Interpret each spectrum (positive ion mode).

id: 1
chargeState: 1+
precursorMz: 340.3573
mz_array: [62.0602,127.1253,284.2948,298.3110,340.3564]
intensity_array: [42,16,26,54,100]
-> Ion C22H46NO+, likely [M+H]+ of C22H45NO; structure open. The spectrum may be mixed. tR 276 s. Collision energy 30.

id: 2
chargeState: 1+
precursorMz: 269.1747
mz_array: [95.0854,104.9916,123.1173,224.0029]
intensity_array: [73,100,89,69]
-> Best ion formula, uncertain: C15H25O4+. Much of the strong signal is not assigned to this ion. The spectrum may be mixed. tR 276 s. Collision energy 30.

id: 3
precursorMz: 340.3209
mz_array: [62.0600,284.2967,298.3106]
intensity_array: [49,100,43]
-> Best ion formula, uncertain: C21H42NO2+. The spectrum may be mixed. tR 277 s. Collision energy 30.

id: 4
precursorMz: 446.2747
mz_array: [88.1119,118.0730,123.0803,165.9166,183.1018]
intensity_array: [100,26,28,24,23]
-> Small ions: 123.0803 C8H11O+, 88.1119 C5H14N+. The spectrum may be mixed. tR 277 s. Collision energy 30.

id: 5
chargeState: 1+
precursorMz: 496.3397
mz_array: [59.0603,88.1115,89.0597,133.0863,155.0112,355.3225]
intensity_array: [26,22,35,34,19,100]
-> Composition C24H51NO7P+; not identified further. This scan alone may not settle the call. The spectrum may be mixed. tR 278 s. Collision energy 30.

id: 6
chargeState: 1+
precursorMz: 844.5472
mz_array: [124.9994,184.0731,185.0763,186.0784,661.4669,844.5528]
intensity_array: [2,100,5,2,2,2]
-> Best ion formula, uncertain: C46H80NNaO9P+. Another ion of the same compound would help confirm this. tR 279 s. Collision energy 30.

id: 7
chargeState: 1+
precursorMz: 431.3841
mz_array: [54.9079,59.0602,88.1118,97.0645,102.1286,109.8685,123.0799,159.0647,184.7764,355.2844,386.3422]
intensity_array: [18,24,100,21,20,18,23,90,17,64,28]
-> Ranked ion formulas (unconfirmed): C24H51N2O4+ (52% of fragment height). Assuming C24H51N2O4+: main product ions: 159.0647 C7H11O4+, 123.0799 C8H11O+, 97.0645 C6H9O+, 88.1118 C5H14N+, 59.0602 C2H7N2+. The spectrum may be mixed. tR 280 s. Collision energy 30.

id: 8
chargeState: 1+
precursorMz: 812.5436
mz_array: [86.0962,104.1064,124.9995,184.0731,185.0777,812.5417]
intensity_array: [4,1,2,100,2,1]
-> Best ion formula, uncertain: C44H79NO10P+. Class: Glycerophospholipids. tR 281 s. Collision energy 30.
Assigned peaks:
- 86.0962 = C5H12N+
- 184.0731 = C5H15NO4P+
- 812.5417 = C44H79NO10P+ (precursor)

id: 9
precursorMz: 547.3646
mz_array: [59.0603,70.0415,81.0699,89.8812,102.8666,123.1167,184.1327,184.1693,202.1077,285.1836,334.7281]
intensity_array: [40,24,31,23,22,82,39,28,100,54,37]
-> Small ions: 123.1167 C9H15+, 81.0699 C6H9+, 59.0603 C2H7N2+. The spectrum may be mixed. tR 283 s. Collision energy 30.

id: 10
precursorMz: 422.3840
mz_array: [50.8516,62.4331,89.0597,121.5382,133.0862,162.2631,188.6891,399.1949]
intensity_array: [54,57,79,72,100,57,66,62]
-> Composition C23H52NO5+; not identified further. This scan alone may not settle the call. Much of the strong signal is not assigned to this ion. The spectrum may be mixed. tR 283 s. Collision energy 30.

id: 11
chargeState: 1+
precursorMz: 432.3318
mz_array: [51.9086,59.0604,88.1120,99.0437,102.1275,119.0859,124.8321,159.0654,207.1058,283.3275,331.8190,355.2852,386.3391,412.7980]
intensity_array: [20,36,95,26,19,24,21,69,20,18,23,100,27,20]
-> Composition C23H46NO6+; not identified further. The spectrum may be mixed. tR 286 s. Collision energy 30.

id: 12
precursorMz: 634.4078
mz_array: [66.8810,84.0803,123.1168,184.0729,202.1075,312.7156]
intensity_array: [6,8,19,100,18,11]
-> Small ions: 123.1168 C9H15+, 84.0803 C5H10N+. The spectrum may be mixed. tR 287 s. Collision energy 30.

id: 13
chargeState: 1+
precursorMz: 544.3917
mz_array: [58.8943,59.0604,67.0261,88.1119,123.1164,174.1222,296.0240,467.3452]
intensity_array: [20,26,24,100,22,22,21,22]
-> Small ions: 123.1164 C9H15+, 88.1119 C5H14N+, 59.0604 C2H7N2+. tR 289 s. Collision energy 30.

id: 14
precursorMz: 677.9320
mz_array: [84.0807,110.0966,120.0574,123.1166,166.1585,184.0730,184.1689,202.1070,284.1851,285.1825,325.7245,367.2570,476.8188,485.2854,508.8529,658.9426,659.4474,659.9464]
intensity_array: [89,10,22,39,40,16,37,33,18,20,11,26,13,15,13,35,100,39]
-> Small ions: 166.1585 C11H20N+, 123.1166 C9H15+, 110.0966 C7H12N+, 84.0807 C5H10N+. Commonly read as 84.0807 (lysine or pipecolate immonium), though other structures fit. The spectrum may be mixed. tR 290 s. Collision energy 30.

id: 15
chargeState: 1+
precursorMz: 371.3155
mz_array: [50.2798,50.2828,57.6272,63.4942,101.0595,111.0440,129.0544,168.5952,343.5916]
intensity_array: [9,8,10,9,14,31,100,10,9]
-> Composition C22H43O4+; not identified further. tR 295 s. Collision energy 30.
Assigned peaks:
- 101.0595 = C5H9O2+
- 111.0440 = C6H7O2+
- 129.0544 = C6H9O3+

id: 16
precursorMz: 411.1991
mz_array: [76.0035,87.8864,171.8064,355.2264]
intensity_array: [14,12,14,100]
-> Best ion formula, uncertain: C19H32NaO8+. Another ion of the same compound would help confirm this. Much of the strong signal is not assigned to this ion. The spectrum may be mixed. tR 296 s. Collision energy 30.

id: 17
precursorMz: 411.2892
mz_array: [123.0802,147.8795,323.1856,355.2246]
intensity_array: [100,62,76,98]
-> Best ion formula, uncertain: C27H39O3+. The spectrum may be mixed. tR 297 s. Collision energy 30.

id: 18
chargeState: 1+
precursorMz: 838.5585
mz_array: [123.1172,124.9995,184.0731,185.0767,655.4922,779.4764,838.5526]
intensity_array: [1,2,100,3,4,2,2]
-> [M+H]+ of C46H80NO10P; a weak lead is CCCCCCCCC=CCC=CC=CC(O)CCCC(=O)OCC(COP(=O)([O-])OCC[N+](C)(C)C)OC(=O)CCCCCCCCc1oc(CCC)c(C)c1C or something close to it. Class: Glycerophospholipids. tR 299 s. Collision energy 30.
Assigned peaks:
- 184.0731 = C5H15NO4P+
- 655.4922 = C41H67O6+
- 838.5526 = C46H81NO10P+ (precursor)

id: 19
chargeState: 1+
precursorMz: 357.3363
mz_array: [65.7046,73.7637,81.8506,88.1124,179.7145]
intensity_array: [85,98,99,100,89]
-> Composition C22H45O3+; not identified further. This scan alone may not settle the call. Much of the strong signal is not assigned to this ion. The spectrum may be mixed. tR 301 s. Collision energy 30.

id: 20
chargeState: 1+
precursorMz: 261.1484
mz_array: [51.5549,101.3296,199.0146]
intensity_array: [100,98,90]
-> Composition C16H21O3+; not identified further. Another ion of the same compound would help confirm this. Much of the strong signal is not assigned to this ion. tR 305 s. Collision energy 30.

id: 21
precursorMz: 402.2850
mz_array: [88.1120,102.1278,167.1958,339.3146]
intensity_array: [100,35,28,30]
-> Best ion formula, uncertain: C21H40NO6+. The spectrum may be mixed. tR 308 s. Collision energy 30.
Assigned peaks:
- 88.1120 = C5H14N+
- 102.1278 = C6H16N+

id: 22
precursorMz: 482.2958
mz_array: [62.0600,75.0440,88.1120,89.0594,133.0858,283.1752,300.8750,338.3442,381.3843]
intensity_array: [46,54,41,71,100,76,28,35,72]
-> Composition C22H44NO10+; not identified further. This scan alone may not settle the call. The spectrum may be mixed. tR 309 s. Collision energy 30.
Assigned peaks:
- 62.0600 = C2H8NO+
- 75.0440 = C3H7O2+
- 88.1120 = C5H14N+
- 89.0594 = C4H9O2+
- 133.0858 = C6H13O3+
- 283.1752 = C12H27O7+

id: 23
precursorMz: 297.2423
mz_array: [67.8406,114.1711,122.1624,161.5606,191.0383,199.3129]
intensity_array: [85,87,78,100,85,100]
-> Composition C18H33O3+; not identified further. This scan alone may not settle the call. Much of the strong signal is not assigned to this ion. The spectrum may be mixed. tR 309 s. Collision energy 30.

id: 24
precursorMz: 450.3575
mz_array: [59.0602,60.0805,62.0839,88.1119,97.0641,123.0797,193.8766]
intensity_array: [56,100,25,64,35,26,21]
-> Small ions: 123.0797 C8H11O+, 88.1119 C5H14N+, 60.0805 C3H10N+, 59.0602 C2H7N2+. The spectrum may be mixed. tR 310 s. Collision energy 30.

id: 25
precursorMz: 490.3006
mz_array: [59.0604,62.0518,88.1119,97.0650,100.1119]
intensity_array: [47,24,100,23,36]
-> Small ions: 100.1119 C6H14N+, 97.0650 C6H9O+, 88.1119 C5H14N+, 59.0604 C2H7N2+. The spectrum may be mixed. tR 314 s. Collision energy 30.

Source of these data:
Mass spectrometer: Thermo Orbitrap ID-X Tribrid
Run type: pooled QC
Method: positive mode lipidomics, C18
Sample: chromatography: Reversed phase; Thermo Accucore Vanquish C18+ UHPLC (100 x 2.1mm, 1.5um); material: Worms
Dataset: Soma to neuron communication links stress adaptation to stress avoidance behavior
